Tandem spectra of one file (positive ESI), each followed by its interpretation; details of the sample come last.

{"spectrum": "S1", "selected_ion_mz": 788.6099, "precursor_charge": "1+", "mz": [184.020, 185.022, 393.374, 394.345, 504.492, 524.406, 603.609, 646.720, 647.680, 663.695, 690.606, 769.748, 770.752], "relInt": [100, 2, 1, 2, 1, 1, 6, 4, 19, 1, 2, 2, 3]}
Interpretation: Best ion formula, uncertain: C44H87NO8P+. Observed at 3825 s.

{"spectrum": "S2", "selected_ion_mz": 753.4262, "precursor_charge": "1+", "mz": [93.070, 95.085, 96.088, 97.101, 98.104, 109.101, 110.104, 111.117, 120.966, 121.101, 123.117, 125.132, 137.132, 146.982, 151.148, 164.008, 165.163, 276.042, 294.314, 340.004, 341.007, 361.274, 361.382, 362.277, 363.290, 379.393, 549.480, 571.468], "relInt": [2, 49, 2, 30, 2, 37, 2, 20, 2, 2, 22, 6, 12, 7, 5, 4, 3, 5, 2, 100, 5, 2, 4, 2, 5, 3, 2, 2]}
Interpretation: Low-mass fragments fit 137.132 C10H17+, 125.132 C9H17+, 123.117 C9H15+, 111.117 C8H15+, 109.101 C8H13+, 97.101 C7H13+, 95.085 C7H11+. Observed at 3853 s.

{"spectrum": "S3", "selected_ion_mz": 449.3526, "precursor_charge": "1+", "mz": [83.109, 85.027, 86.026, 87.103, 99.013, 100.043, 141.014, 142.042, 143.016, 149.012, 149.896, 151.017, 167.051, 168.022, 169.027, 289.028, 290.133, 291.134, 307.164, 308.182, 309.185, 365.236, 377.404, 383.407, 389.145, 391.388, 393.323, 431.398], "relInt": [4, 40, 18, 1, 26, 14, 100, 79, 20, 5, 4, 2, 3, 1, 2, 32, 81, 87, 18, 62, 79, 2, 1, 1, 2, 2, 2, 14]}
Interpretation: Best ion formula, uncertain: C28H47O4+. The selected precursor is its M+2 isotope peak. Observed at 2728 s.

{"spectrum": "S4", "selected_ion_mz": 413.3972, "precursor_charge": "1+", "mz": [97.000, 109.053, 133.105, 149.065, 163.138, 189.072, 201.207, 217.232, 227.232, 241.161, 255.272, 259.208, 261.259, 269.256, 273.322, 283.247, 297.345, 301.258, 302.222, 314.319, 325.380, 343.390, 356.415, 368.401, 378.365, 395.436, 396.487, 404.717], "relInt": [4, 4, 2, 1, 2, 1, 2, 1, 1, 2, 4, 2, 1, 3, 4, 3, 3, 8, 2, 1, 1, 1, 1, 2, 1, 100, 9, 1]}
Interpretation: Best ion formula, uncertain: C26H53O3+. A better scan would help confirm this. Observed at 3287 s.

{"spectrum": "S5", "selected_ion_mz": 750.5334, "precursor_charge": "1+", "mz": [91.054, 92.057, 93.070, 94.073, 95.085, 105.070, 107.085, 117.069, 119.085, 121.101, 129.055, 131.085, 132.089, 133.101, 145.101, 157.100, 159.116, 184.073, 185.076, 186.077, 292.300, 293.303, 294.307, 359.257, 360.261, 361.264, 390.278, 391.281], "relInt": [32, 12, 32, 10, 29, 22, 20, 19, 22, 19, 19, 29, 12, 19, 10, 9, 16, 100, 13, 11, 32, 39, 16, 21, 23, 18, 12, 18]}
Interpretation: Low-mass fragments fit 159.116 C12H15+, 145.101 C11H13+, 133.101 C10H13+, 131.085 C10H11+, 129.055 C6H9O3+, 121.101 C9H13+, 119.085 C9H11+, 117.069 C9H9+, 107.085 C8H11+, 105.070 C8H9+, 95.085 C7H11+, 93.070 C7H9+, 91.054 C7H7+. Possible markers: 91.054 (benzyl or tropylium). Observed at 3237 s.

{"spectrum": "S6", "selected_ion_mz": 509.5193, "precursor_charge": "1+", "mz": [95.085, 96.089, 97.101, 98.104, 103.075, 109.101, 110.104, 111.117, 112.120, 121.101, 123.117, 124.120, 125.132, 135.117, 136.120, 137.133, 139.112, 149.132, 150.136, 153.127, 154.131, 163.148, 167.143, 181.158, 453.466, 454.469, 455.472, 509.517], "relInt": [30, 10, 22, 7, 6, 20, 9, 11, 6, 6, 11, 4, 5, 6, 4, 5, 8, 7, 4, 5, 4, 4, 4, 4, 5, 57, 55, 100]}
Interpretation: Low-mass fragments fit 167.143 C11H19O+, 163.148 C12H19+, 149.132 C11H17+, 139.112 C9H15O+, 137.133 C10H17+, 135.117 C10H15+, 125.132 C9H17+, 123.117 C9H15+, 121.101 C9H13+, 111.117 C8H15+, 109.101 C8H13+, 103.075 C5H11O2+, 97.101 C7H13+, 95.085 C7H11+. Observed at 3964 s.

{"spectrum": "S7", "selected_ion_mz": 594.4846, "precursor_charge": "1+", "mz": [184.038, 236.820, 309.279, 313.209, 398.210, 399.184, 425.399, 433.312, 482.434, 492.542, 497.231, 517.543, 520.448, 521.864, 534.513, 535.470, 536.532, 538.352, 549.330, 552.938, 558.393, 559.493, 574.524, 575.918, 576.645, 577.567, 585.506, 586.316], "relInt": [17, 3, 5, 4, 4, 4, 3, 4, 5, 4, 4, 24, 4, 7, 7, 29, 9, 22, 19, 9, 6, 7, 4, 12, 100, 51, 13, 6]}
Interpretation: Ion formula C32H69NO6P+; adduct and structure open. A better scan would help confirm this. Observed at 3021 s.

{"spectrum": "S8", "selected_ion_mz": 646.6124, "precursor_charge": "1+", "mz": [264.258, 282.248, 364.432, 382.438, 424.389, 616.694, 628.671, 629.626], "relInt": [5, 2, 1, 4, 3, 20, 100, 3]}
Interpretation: Reads as inorganic or metal-containing ion. Observed at 3645 s.

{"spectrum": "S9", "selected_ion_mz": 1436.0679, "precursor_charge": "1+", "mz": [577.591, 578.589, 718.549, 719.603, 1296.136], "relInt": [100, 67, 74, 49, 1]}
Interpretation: Best ion formula, uncertain: C78H153N2O16P2+. Another ion of the same compound would help confirm this. Much of the strong signal is not assigned to this ion. Observed at 3392 s.

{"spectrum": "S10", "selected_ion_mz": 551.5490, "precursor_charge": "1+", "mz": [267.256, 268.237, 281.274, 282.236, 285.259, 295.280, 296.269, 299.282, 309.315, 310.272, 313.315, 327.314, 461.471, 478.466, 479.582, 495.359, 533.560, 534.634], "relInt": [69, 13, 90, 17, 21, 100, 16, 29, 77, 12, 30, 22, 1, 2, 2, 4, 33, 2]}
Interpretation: Ion formula C35H71N2O2+; adduct and structure open. A better scan would help confirm this. Observed at 3513 s.

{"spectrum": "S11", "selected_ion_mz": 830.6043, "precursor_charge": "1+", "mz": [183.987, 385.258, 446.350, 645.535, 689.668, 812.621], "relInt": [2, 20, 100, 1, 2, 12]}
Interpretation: Ion formula C49H85NO7P+; adduct and structure open. Likely class: Glycerophospholipids. A better scan would help confirm this. Observed at 3651 s.

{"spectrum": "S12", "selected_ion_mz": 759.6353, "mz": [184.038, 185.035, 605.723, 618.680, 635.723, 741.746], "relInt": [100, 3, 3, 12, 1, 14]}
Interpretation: Best ion formula, uncertain: C43H88N2O6P+. A better scan would help confirm this. Observed at 3510 s.

{"spectrum": "S13", "selected_ion_mz": 794.6020, "precursor_charge": "1+", "mz": [93.070, 95.085, 97.065, 97.101, 107.085, 109.101, 111.117, 121.101, 123.117, 135.117, 146.982, 149.132, 184.073, 247.242, 264.268, 265.271, 279.268, 289.289, 307.299, 389.305, 406.307, 417.336, 427.259, 589.555, 611.537, 653.547, 735.529, 794.604], "relInt": [2, 5, 3, 3, 2, 3, 2, 5, 2, 4, 93, 2, 44, 1, 7, 4, 4, 2, 27, 7, 2, 3, 1, 23, 21, 1, 100, 14], "label": ["", "C7H11+", "", "", "", "", "", "C9H13+", "", "C10H15+", "C2H5NaO4P+", "", "", "", "C18H34N+", "", "C19H35O+", "", "C21H39O+", "C25H41O3+", "", "", "", "", "", "", "C41H77NaO7P+ (loss of C3H9N)", "C44H86NNaO7P+ precursor"]}
Interpretation: A weak lead: PC O-36:2, C44H86NO7P, [M+Na]+. Observed at 3694 s.

{"spectrum": "S14", "selected_ion_mz": 780.5457, "mz": [125.000, 146.982, 184.073, 465.237, 575.503, 597.485, 721.477, 780.549], "relInt": [2, 34, 100, 2, 20, 62, 34, 18], "label": ["", "C2H5NaO4P+", "", "", "C37H67O4+", "", "C39H71NaO8P+ (loss of C3H9N)", "C42H80NNaO8P+ precursor"]}
Interpretation: Best ion formula, uncertain: C42H80NNaO8P+. Likely class: Glycerophospholipids. Observed at 3254 s.

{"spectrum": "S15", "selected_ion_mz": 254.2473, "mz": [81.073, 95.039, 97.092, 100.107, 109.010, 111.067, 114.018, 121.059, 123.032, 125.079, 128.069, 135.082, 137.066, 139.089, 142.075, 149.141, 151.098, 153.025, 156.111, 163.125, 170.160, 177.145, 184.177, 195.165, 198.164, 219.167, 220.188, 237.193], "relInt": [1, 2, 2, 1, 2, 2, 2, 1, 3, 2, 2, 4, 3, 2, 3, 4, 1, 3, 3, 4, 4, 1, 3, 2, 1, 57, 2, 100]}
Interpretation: Ion formula C16H32NO+; adduct and structure open. A better scan would help confirm this. Much of the strong signal is not assigned to this ion. Observed at 2804 s.

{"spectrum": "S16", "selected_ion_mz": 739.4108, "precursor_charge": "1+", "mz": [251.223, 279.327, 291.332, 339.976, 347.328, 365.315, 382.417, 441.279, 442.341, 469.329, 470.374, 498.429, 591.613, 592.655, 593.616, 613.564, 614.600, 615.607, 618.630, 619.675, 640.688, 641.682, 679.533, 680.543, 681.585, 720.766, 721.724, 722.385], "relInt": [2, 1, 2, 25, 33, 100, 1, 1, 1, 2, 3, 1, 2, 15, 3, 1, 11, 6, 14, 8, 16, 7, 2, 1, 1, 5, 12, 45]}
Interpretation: Candidate ion formulas, none certain: C36H59N4O12+ (score 0.53, explains 40%). Under C36H59N4O12+: peaks explained: 722.385 C36H56N3O12+, 365.315 C22H41N2O2+, 347.328 C19H43N2O3+. Losses from the precursor: NH3 to 722.385. Observed at 3806 s.

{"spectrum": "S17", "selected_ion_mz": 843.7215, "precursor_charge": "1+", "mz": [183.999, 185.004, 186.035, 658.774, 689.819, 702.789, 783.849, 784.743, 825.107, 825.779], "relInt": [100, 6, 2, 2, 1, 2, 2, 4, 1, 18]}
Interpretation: Best ion formula, uncertain: C49H98N2O6P+. The selected precursor is its M+2 isotope peak. Observed at 3895 s.

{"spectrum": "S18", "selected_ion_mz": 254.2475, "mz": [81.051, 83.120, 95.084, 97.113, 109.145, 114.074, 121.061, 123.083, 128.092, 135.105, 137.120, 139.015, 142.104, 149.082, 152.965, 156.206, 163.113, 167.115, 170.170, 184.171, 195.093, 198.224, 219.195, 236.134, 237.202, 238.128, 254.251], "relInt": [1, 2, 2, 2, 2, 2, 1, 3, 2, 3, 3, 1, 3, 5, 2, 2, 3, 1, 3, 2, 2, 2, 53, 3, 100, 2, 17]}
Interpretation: Ion formula C16H32NO+; adduct and structure open. A better scan would help confirm this. Much of the strong signal is not assigned to this ion. Observed at 2723 s.

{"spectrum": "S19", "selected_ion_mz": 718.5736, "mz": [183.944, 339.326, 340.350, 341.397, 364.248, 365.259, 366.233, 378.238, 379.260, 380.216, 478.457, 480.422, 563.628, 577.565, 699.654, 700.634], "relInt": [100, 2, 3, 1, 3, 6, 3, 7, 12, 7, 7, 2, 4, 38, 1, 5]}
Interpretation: Best ion formula, uncertain: C40H81NO7P+. A better scan would help confirm this. Much of the strong signal is not assigned to this ion. Observed at 3550 s.

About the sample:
Source: Homo sapiens
Mass spectrometer: LTQ Orbitrap Velos
Preparation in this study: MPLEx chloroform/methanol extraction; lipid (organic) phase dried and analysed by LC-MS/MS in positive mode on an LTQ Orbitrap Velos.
Run details: treatment: MERS-CoV expressing RFP infection; time: 3 hours; material: Calu-3 2B4 cells; method: lipidomics, positive mode
Study: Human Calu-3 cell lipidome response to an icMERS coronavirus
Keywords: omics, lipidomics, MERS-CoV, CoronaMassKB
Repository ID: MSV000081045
